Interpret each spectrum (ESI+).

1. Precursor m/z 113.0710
113.071 100 precursor
96.080 3
82.029 2 C4H4NO+ (loss of CH5N)
79.054 5
69.070 2
69.045 32 C3H5N2+ (loss of C2H4O)
68.049 1
67.055 1
Call: Tentatively OCCn1ccnc1 (C5H8N2O, [M+H]+). It comes off at 14.3 min.
Ranked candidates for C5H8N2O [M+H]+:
  OCCn1ccnc1 0.59
  something else 0.41

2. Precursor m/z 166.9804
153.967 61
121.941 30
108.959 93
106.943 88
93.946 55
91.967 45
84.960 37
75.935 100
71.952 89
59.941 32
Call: Likely inorganic or metal-containing ion. It comes off at 14.3 min.

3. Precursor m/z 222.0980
222.098 26 precursor
204.087 10 C9H18NS2+ (loss of H2O)
173.117 4
172.115 100 C9H18NS+ (loss of H2OS)
149.023 4
128.144 4 C8H18N+ (loss of CH2OS2)
116.053 72 C5H10NS+
59.990 10 CH2NS+
57.070 24 C4H9+
55.054 4 C4H7+
Call: Tentatively hydroxy N,N-dibutylcarbamodithioate, CCCCN(CCCC)C(=S)SO (C9H19NOS2, [M+H]+). Class: Organonitrogen compounds. It comes off at 14.3 min.
Ranked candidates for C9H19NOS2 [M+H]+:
  hydroxy N,N-dibutylcarbamodithioate, CCCCN(CCCC)C(=S)SO 0.60
  something else 0.40

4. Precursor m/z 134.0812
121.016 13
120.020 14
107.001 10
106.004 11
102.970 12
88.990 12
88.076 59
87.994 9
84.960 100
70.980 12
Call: C5H12NO3+; most likely C5H11NO3 as [M+H]+. No structure assigned. Much of the strong signal is not assigned to this ion. It comes off at 14.3 min.

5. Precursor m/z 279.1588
250.938 8
232.928 18
214.916 3
158.928 5
150.026 3
149.023 100 C8H5O3+
84.960 4
57.070 13 C4H9+
Call: C16H23O4+; most likely C16H22O4 as [M+H]+. No structure assigned. Class: Benzene and substituted derivatives. It comes off at 14.3 min.
Ranked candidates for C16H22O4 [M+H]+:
  Dibutyl phthalate, CCCCOC(=O)c1ccccc1C(=O)OCCCC 0.22
  Diisobutyl phthalate, CC(C)COC(=O)c1ccccc1C(=O)OCC(C)C 0.12
  Octyl hydrogen phthalate, CCCCCCCCOC(=O)c1ccccc1C(=O)O 0.05
  something else 0.61

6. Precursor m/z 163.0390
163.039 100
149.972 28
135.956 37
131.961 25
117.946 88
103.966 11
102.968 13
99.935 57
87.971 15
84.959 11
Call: Likely inorganic or metal-containing ion. It comes off at 14.3 min.

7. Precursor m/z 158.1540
158.154 100 precursor
127.035 9
123.116 2 C9H15+ (loss of H2O + NH3)
113.019 5
112.955 2
102.091 20 C5H12NO+ (loss of C4H8)
90.976 12
72.044 3 C3H6NO+ (loss of C6H14)
58.065 3 C3H8N+
57.070 3 C4H9+
Call: Best ion formula, uncertain: C9H20NO+. It comes off at 14.3 min.

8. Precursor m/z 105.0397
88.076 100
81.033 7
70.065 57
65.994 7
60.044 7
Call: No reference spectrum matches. Formula: undetermined. It comes off at 14.3 min.

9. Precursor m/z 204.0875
204.088 37 precursor
172.115 32 C9H18NS+ (loss of S)
149.023 33
148.079 100
128.143 15 C8H18N+ (loss of CS2)
116.053 72 C5H10NS+ (loss of C4H8S)
89.042 17 C4H9S+
59.990 14 CH2NS+
57.070 37 C4H9+
55.054 21 C4H7+
Call: Composition C9H18NS2+; not identified further. Another ion of the same compound would help confirm this. It comes off at 14.3 min.

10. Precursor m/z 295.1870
280.920 7
268.906 7
266.911 16
250.894 8
248.901 22
236.879 8
192.910 13
174.900 13
84.960 14
60.081 100 C3H10N+
Call: Best ion formula, uncertain: C12H27N2O6+. The call may need more than this one scan. It comes off at 14.3 min.
Ranked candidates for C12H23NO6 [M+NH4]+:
  CCC(C)OC1OC(CO)C(O)C(O)C1NC(C)=O 0.06
  CCCCOC1OC(CO)C(O)C(O)C1NC(C)=O 0.06
  tert-Butyl 2-acetamido-2-deoxy-b-glucopyranoside, CC(=O)NC1C(OC(C)(C)C)OC(CO)C(O)C1O 0.05
  something else 0.83

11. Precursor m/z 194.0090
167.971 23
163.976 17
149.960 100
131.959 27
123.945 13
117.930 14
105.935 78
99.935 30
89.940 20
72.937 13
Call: Likely inorganic or metal-containing ion. It comes off at 14.3 min.

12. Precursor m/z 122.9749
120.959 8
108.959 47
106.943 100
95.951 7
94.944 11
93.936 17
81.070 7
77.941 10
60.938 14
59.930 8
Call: Likely inorganic or metal-containing ion. It comes off at 14.3 min.

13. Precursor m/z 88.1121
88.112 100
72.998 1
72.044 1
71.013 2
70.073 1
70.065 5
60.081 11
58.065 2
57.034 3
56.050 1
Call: C5H14N+; most likely C5H13N as [M+H]+. No structure assigned. It comes off at 14.3 min.

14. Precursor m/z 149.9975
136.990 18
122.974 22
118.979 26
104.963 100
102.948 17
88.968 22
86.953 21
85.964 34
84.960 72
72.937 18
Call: Likely inorganic or metal-containing ion. It comes off at 14.3 min.

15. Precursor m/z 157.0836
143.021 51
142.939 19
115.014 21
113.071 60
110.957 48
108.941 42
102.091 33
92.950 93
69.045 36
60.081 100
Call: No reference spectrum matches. Formula: undetermined. It comes off at 14.3 min.

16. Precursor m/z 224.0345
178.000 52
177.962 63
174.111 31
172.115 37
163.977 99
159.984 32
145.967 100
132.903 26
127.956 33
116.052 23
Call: Likely inorganic or metal-containing ion. It comes off at 14.3 min.

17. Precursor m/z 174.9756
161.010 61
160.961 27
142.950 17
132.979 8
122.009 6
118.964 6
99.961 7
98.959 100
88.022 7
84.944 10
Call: Likely inorganic or metal-containing ion. It comes off at 14.3 min.

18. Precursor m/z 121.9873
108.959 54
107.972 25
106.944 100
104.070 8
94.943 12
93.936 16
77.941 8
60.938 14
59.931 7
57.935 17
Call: Likely inorganic or metal-containing ion. It comes off at 14.3 min.

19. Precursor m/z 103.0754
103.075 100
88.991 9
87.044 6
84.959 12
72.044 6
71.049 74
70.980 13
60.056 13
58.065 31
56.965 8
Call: C5H11O2+; most likely C5H10O2 as [M+H]+. No structure assigned. It comes off at 14.3 min.

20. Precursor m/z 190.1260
190.126 100 precursor
163.028 5
161.981 4
144.937 3
143.972 3
134.063 22 C5H12NOS+ (loss of C4H8)
86.096 3 C5H12N+
84.960 6
78.001 7 CH4NOS+
57.070 5 C4H9+
Call: Best ion formula, uncertain: C9H20NOS+. It comes off at 14.3 min.

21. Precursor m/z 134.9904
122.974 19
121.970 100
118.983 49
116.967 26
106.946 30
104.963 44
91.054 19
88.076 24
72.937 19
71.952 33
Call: Likely inorganic or metal-containing ion. It comes off at 14.3 min.

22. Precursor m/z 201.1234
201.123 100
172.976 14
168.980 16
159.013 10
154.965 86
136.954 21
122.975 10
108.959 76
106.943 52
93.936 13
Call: Likely inorganic or metal-containing ion. It comes off at 14.3 min.

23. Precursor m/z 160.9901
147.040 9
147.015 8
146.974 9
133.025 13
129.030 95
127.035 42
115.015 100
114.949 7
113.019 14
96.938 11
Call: Likely magnesium adduct ion: MgC7H5OS+. It comes off at 14.3 min.

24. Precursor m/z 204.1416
204.142 100 precursor
172.115 11 C9H18NS+ (loss of CH4O)
158.962 13
149.023 33
148.079 40 C6H14NOS+ (loss of C4H8)
128.143 12 C8H18N+ (loss of C2H4OS)
116.053 30 C5H10NS+ (loss of C5H12O)
89.042 16 C4H9S+
57.070 18 C4H9+
55.054 19 C4H7+
Call: C10H22NOS+; most likely C10H21NOS as [M+H]+. No structure assigned. It comes off at 14.3 min.
Ranked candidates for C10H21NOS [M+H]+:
  O-methyl N,N-dibutylcarbamothioate, CCCCN(CCCC)C(=S)OC 0.48
  something else 0.52

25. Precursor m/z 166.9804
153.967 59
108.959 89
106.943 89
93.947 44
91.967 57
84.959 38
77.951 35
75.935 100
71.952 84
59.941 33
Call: Likely inorganic or metal-containing ion. It comes off at 14.3 min.

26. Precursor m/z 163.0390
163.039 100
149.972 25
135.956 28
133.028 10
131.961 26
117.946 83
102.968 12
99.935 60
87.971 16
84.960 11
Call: Likely inorganic or metal-containing ion. It comes off at 14.3 min.

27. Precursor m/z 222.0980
222.098 27 precursor
204.088 8 C9H18NS2+ (loss of H2O)
191.023 3
172.115 100 C9H18NS+ (loss of H2OS)
128.143 4 C8H18N+ (loss of CH2OS2)
116.053 72 C5H10NS+
89.042 4
59.990 10 CH2NS+
57.070 25 C4H9+
55.054 4
Call: Tentatively hydroxy N,N-dibutylcarbamodithioate, CCCCN(CCCC)C(=S)SO (C9H19NOS2, [M+H]+). Class: Organonitrogen compounds. It comes off at 14.3 min.
Ranked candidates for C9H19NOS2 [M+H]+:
  hydroxy N,N-dibutylcarbamodithioate, CCCCN(CCCC)C(=S)SO 0.60
  something else 0.40

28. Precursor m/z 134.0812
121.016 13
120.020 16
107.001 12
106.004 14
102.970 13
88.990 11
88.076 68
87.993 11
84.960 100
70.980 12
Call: C5H12NO3+; most likely C5H11NO3 as [M+H]+. No structure assigned. Much of the strong signal is not assigned to this ion. It comes off at 14.3 min.

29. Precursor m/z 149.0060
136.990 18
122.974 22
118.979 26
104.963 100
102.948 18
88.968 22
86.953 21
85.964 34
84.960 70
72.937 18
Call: Likely inorganic or metal-containing ion. It comes off at 14.3 min.

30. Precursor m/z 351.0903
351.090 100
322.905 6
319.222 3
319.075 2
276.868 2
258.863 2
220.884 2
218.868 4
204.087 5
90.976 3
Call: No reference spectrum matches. Formula: undetermined. It comes off at 14.4 min.

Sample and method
Organism or sample type: Mus musculus
Instrument: Q Exactive HF
Study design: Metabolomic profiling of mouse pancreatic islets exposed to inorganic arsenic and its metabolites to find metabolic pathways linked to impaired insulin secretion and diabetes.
Material: pancreatic islets
Project: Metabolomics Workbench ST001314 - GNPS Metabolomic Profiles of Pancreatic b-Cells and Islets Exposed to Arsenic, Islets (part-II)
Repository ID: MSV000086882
